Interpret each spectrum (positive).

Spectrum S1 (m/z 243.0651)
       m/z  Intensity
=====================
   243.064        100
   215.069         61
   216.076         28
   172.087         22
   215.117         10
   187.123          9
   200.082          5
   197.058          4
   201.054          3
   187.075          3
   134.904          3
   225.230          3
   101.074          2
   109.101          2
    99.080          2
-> The ion is C14H11O4+. Eluted at 1467 s.

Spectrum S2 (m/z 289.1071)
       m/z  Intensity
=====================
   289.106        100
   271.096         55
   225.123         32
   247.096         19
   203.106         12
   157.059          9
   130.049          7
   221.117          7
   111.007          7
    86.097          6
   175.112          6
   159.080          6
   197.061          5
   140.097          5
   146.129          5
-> Losses from the precursor: H2O to 271.096, C2H2O to 247.096, C3H2O3 to 203.106. Fragments with one fitting formula: 146.129 C6H16N3O+, 130.049 C5H8NO3+, 111.007 C5H3O3+, 86.097 C5H12N+. Formula: undetermined. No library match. Eluted at 1465 s.

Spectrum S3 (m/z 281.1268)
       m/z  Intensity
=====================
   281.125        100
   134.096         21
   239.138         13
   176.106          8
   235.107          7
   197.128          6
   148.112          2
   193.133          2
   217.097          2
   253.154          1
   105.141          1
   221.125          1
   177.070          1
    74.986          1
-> Fragments with one fitting formula: 148.112 C10H14N+, 134.096 C9H12N+. Formula: undetermined. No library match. Eluted at 1586 s.

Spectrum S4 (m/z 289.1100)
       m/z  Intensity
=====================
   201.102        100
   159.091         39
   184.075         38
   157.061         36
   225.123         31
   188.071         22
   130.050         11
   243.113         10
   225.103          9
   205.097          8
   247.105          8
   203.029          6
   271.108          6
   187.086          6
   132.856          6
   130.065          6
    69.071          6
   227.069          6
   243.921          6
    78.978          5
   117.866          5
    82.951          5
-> Fragments with one fitting formula: 159.091 C10H11N2+, 130.065 C9H8N+, 130.050 C5H8NO3+. Commonly read as 159.091 (tryptophan immonium), though other structures fit. Formula: undetermined. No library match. Eluted at 1489 s.

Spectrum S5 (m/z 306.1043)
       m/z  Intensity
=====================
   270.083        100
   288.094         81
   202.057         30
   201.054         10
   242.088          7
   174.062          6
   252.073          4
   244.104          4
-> Losses from the precursor: H2O to 288.094, 2 H2O to 270.083. Ranked ion formulas (unconfirmed): C15H14F2N3O2+ (70% of fragment height). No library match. Eluted at 1620 s.

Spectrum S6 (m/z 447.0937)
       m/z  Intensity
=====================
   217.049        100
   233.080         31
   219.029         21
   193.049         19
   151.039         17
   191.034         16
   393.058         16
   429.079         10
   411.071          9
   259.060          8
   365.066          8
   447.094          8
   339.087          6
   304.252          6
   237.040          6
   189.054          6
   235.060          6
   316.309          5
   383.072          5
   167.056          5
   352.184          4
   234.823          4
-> Best ion formula, uncertain: C21H19O11+. Eluted at 1545 s.
Peak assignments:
- 447.094 = C21H19O11+ precursor
- 429.079 = C21H17O10+ loss of H2O
- 411.071 = C21H15O9+ loss of 2 H2O
- 393.058 = C21H13O8+ loss of 3 H2O
- 365.066 = C20H13O7+ loss of CH6O4
- 339.087 = C19H15O6+
- 259.060 = C14H11O5+
- 237.040 = C11H9O6+
- 235.060 = C12H11O5+
- 233.080 = C13H13O4+
- 219.029 = C11H7O5+
- 217.049 = C12H9O4+
- 193.049 = C10H9O4+
- 191.034 = C10H7O4+
- 189.054 = C11H9O3+
- 151.039 = C8H7O3+

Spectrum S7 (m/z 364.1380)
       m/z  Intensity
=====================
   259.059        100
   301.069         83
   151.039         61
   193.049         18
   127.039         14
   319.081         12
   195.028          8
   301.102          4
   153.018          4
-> Losses from the precursor: C2H7N to 319.081. Fragments with one fitting formula: 127.039 C6H7O3+. Ranked ion formulas (unconfirmed): C18H22NO7+ (87% of fragment height). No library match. Eluted at 1444 s.

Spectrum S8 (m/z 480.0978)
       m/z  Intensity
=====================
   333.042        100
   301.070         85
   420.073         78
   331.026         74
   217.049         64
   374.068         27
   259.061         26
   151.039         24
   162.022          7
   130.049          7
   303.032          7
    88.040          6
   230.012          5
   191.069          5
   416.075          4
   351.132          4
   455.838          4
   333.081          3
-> Fragments with one fitting formula: 130.049 C5H8NO3+, 88.040 C3H6NO2+. Ranked ion formulas (unconfirmed): C21H22NO10S+ (98% of fragment height). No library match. Eluted at 1527 s.

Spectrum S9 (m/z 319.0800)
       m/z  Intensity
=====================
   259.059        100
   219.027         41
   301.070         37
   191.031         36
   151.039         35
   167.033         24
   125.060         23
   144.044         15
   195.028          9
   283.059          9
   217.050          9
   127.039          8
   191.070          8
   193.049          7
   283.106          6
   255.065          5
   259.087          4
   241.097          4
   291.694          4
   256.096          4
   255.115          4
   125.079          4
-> [M+H]+ of C16H14O7; a weak lead is Octoketide 4b, Cc1cc(O)cc2c1C(=O)CC(O)(Cc1cc(=O)cc(O)o1)O2 or something close to it. Eluted at 1566 s.
Peak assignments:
- 301.070 = C16H13O6+ loss of H2O
- 283.059 = C16H11O5+ loss of 2 H2O
- 259.059 = C14H11O5+ loss of C2H4O2
- 255.065 = C15H11O4+ loss of CH2O2 + H2O
- 217.050 = C12H9O4+
- 195.028 = C9H7O5+
- 193.049 = C10H9O4+
- 191.070 = C11H11O3+
- 167.033 = C8H7O4+
- 151.039 = C8H7O3+
- 127.039 = C6H7O3+
- 125.060 = C7H9O2+
Structure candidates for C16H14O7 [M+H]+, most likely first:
- Octoketide 4b, Cc1cc(O)cc2c1C(=O)CC(O)(Cc1cc(=O)cc(O)o1)O2 0.32
- other 0.68

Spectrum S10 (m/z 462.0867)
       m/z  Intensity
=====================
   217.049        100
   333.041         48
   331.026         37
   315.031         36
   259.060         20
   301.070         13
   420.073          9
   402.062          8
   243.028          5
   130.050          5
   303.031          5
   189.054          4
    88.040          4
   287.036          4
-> Best ion formula, uncertain: C21H20NO9S+. Eluted at 1491 s.
Peak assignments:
- 420.073 = C19H18NO8S+ loss of C2H2O
- 402.062 = C19H16NO7S+ loss of C2H4O2
- 333.041 = C16H13O6S+
- 331.026 = C16H11O6S+
- 315.031 = C16H11O5S+
- 303.031 = C15H11O5S+
- 301.070 = C16H13O6+
- 259.060 = C14H11O5+
- 243.028 = C13H7O5+
- 217.049 = C12H9O4+
- 189.054 = C11H9O3+
- 130.050 = C5H8NO3+
- 88.040 = C3H6NO2+

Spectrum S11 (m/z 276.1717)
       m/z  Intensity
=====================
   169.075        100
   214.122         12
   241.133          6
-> Ranked ion formulas (unconfirmed): C15H22N3O2+ (40% of fragment height). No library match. Eluted at 1484 s.

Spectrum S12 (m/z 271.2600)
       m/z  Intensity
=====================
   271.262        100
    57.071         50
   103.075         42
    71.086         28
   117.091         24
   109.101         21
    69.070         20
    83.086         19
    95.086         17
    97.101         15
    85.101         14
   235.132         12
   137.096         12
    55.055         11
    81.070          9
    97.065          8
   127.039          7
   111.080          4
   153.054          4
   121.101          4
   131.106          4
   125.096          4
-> Fragments with one fitting formula: 71.086 C5H11+, 69.070 C5H9+, 57.071 C4H9+, 55.055 C4H7+. Formula: undetermined. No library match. Eluted at 1625 s.

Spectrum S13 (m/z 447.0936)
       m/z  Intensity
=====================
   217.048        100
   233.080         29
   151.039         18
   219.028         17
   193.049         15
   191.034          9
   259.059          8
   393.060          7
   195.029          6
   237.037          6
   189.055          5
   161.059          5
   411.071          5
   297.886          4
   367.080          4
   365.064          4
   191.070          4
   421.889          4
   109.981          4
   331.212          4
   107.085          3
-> Best ion formula, uncertain: C21H19O11+. Eluted at 1508 s.
Peak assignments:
- 411.071 = C21H15O9+ loss of 2 H2O
- 393.060 = C21H13O8+ loss of 3 H2O
- 367.080 = C20H15O7+ loss of CH4O4
- 365.064 = C20H13O7+ loss of CH6O4
- 259.059 = C14H11O5+
- 233.080 = C13H13O4+
- 219.028 = C11H7O5+
- 217.048 = C12H9O4+
- 195.029 = C9H7O5+
- 193.049 = C10H9O4+
- 191.070 = C11H11O3+
- 191.034 = C10H7O4+
- 189.055 = C11H9O3+
- 161.059 = C10H9O2+
- 151.039 = C8H7O3+

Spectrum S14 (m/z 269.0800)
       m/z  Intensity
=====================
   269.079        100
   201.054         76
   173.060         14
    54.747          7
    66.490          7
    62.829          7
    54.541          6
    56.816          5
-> C16H13O4+; most likely C16H12O4 as [M+H]+. No structure assigned. Eluted at 1622 s.
Peak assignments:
- 269.079 = C16H13O4+ precursor
- 201.054 = C12H9O3+ loss of C4H4O
- 173.060 = C11H9O2+ loss of C5H4O2

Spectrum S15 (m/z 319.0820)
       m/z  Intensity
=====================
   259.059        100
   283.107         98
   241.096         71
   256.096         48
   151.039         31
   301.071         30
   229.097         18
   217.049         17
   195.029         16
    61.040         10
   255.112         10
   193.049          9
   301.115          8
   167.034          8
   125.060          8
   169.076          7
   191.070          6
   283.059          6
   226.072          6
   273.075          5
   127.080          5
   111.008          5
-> Tentatively Octoketide 4b, Cc1cc(O)cc2c1C(=O)CC(O)(Cc1cc(=O)cc(O)o1)O2 (C16H14O7, [M+H]+). Some main peaks are unassigned, so the spectrum may be mixed. Eluted at 1591 s.

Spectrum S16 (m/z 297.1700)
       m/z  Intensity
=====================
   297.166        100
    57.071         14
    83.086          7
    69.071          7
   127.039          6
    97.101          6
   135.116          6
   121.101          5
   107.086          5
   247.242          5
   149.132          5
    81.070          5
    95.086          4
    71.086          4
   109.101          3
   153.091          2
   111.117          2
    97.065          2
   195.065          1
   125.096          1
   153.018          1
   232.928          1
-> Losses from the precursor: C6H10O5 to 135.116. Ranked ion formulas (unconfirmed): C16H25O5+ (95% of fragment height). Top candidate: [M+H]+ of C16H24O5. Assuming C16H25O5+: peaks explained: 195.065 C10H11O4+, 153.091 C9H13O2+, 153.018 C7H5O4+, 149.132 C11H17+, 135.116 C10H15+, 127.039 C6H7O3+, 125.096 C8H13O+, 121.101 C9H13+, 111.117 C8H15+, 109.101 C8H13+, 107.086 C8H11+, 97.101 C7H13+, 97.065 C6H9O+, 95.086 C7H11+, 83.086 C6H11+, 81.070 C6H9+, 71.086 C5H11+, 69.071 C5H9+, 57.071 C4H9+. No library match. Eluted at 1516 s.

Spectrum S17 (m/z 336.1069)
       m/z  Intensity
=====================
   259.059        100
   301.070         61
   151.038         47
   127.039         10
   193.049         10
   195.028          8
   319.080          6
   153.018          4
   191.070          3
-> Likely SEK-4b, Cc1cc(O)cc2c1C(=O)CC(O)(Cc1cc(O)cc(=O)o1)O2 (C16H14O7, [M+NH4]+). Eluted at 1442 s.
Peak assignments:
- 319.080 = C16H15O7+ loss of NH3
- 301.070 = C16H13O6+ loss of H2O + NH3
- 259.059 = C14H11O5+ loss of C2H7NO2
- 195.028 = C9H7O5+
- 193.049 = C10H9O4+ (piece *C1(O)CC(=O)c2c(C)cc(O)cc2O1)
- 151.038 = C8H7O3+
- 127.039 = C6H7O3+ (piece *Cc1cc(O)cc(=O)o1)
Structure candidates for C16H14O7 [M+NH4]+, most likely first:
- SEK-4b, Cc1cc(O)cc2c1C(=O)CC(O)(Cc1cc(O)cc(=O)o1)O2 0.71
- CC1(O)CC(=O)c2c(Cc3cc(O)cc(=O)o3)cc(O)cc2O1 0.04
- other 0.25

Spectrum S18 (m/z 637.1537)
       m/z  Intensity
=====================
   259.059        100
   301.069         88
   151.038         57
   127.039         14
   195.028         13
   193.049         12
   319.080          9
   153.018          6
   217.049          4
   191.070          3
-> Best ion formula, uncertain: C32H29O14+. Eluted at 1441 s.
Peak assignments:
- 319.080 = C16H15O7+
- 301.069 = C16H13O6+
- 259.059 = C14H11O5+
- 217.049 = C12H9O4+
- 195.028 = C9H7O5+
- 193.049 = C10H9O4+
- 153.018 = C7H5O4+
- 151.038 = C8H7O3+
- 127.039 = C6H7O3+

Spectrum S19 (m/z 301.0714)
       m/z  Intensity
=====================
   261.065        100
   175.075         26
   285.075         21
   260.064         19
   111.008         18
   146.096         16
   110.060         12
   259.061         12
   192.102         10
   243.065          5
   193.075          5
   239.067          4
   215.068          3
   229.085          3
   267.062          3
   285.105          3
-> Reads as metal adduct ion. Eluted at 1620 s.

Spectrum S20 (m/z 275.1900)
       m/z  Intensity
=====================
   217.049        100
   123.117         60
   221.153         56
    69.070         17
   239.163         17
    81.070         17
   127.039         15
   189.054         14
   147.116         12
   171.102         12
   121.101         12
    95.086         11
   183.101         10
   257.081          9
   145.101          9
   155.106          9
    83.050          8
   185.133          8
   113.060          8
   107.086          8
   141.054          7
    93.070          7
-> Fragments with one fitting formula: 123.117 C9H15+, 95.086 C7H11+, 83.050 C5H7O+, 81.070 C6H9+, 69.070 C5H9+. Formula: undetermined. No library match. Eluted at 1521 s.

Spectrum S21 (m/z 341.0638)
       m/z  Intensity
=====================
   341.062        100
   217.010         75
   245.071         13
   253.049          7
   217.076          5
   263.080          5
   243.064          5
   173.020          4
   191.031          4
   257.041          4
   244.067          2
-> Tentatively SEK-4b, Cc1cc(O)cc2c1C(=O)CC(O)(Cc1cc(O)cc(=O)o1)O2 (C16H14O7, [M+Na]+). Eluted at 1457 s.
Peak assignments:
- 341.062 = C16H14NaO7+ precursor
- 257.041 = C12H10NaO5+ loss of C4H4O2
- 253.049 = C15H9O4+ loss of CH5NaO3
- 243.064 = C14H11O4+ loss of C2H3NaO3
- 217.010 = C9H6NaO5+
- 191.031 = C8H8NaO4+
- 173.020 = C8H6NaO3+
Structure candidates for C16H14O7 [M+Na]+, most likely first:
- SEK-4b, Cc1cc(O)cc2c1C(=O)CC(O)(Cc1cc(O)cc(=O)o1)O2 0.61
- other 0.39

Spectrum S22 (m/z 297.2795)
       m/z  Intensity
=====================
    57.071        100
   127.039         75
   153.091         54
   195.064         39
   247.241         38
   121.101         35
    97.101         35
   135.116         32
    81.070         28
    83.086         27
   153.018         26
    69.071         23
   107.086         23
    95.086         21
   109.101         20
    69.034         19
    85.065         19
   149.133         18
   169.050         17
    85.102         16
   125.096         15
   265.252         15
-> Best ion formula, uncertain: C19H37O2+. Eluted at 1476 s.
Peak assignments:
- 265.252 = C18H33O+ loss of CH4O
- 247.241 = C18H31+ loss of CH6O2
- 149.133 = C11H17+
- 135.116 = C10H15+
- 125.096 = C8H13O+
- 121.101 = C9H13+
- 109.101 = C8H13+
- 107.086 = C8H11+
- 97.101 = C7H13+
- 95.086 = C7H11+
- 85.102 = C6H13+
- 85.065 = C5H9O+
- 83.086 = C6H11+
- 81.070 = C6H9+
- 69.071 = C5H9+
- 69.034 = C4H5O+
- 57.071 = C4H9+

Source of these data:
Species: Streptomyces coelicolor
MS platform: Diones UltiMate 3000
Study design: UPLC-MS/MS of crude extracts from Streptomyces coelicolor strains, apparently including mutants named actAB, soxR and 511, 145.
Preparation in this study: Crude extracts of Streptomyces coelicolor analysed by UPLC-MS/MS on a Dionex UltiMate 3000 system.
Data set: Streptomyces data August 2019
MassIVE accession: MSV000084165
